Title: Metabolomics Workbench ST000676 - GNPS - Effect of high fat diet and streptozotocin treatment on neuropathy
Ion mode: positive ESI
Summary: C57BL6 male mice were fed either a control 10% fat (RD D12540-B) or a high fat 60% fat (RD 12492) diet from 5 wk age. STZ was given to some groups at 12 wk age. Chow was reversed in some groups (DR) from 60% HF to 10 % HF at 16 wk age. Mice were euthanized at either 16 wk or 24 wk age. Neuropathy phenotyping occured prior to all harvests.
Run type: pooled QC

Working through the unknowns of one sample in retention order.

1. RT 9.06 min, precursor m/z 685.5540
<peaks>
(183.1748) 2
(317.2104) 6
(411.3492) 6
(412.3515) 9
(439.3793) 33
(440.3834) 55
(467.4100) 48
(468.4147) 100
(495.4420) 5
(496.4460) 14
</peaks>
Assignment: Tentative composition C45H74NaO3+. This ion alone may not settle the call. Much of the strong signal is not assigned to this ion.

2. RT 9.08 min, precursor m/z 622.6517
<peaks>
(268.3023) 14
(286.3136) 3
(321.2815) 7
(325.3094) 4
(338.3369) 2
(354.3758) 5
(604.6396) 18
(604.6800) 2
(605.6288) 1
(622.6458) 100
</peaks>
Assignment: Losses from the precursor: H2O to 604.6396. The ion is C41H84NO2+. This scan alone may not settle the call.

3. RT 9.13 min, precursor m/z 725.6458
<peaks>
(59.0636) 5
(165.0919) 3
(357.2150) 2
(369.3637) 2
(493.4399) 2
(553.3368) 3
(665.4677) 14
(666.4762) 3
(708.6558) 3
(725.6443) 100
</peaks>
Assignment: Tentative composition C43H85N2O6+. This ion alone may not settle the call.

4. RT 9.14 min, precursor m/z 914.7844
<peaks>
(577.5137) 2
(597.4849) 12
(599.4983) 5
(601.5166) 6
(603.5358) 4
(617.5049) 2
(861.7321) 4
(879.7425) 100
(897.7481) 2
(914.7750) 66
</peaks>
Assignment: Losses from the precursor: H2O + NH3 to 879.7425. Fragments: 879.7425 C57H99O6+, 601.5166 C39H69O4+, 597.4849 C39H65O4+. Tentative composition C57H104NO7+.

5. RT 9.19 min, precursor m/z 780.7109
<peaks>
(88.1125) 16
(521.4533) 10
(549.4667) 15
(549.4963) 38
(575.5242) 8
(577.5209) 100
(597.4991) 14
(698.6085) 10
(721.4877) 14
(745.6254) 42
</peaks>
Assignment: Tentative composition C48H94NO6+.

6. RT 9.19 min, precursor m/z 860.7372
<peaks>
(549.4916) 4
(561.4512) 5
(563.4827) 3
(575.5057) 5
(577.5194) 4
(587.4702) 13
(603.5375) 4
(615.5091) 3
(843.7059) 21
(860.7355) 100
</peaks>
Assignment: Losses from the precursor: NH3 to 843.7059. Fragments: 843.7059 C53H95O7+, 603.5375 C39H71O4+, 587.4702 C37H63O5+, 577.5194 C37H69O4+, 575.5057 C37H67O4+, 561.4512 C35H61O5+. Tentative composition C53H98NO7+.

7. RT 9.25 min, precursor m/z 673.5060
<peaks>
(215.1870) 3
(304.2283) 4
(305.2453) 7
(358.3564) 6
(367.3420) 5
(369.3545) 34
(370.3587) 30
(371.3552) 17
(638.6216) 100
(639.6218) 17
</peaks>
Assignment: Reads as inorganic or metal-containing ion. This scan alone may not settle the call.

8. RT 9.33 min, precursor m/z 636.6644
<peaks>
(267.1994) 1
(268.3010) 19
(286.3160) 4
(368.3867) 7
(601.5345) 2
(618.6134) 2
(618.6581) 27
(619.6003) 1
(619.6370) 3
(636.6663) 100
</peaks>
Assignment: Assigned ions: 619.6370 C42H83O2+, 618.6581 C42H84NO+, 368.3867 C24H50NO+, 268.3010 C18H38N+. [M+H]+ of C42H85NO2; a weak lead is N-[(2S,3R)-3-hydroxyoctadecan-2-yl]tetracosanamide, CCCCCCCCCCCCCCCCCCCCCCCC(=O)NC(C)C(O)CCCCCCCCCCCCCCC or something close to it.
Candidates for C42H85NO2 [M+H]+, with the chance of each: N-[(2S,3R)-3-hydroxyoctadecan-2-yl]tetracosanamide, CCCCCCCCCCCCCCCCCCCCCCCC(=O)NC(C)C(O)CCCCCCCCCCCCCCC (0.53); N-(1-hydroxyoctadecan-2-yl)tetracosanamide, CCCCCCCCCCCCCCCCCCCCCCCC(=O)NC(CO)CCCCCCCCCCCCCCCC (0.05); something else (0.42)
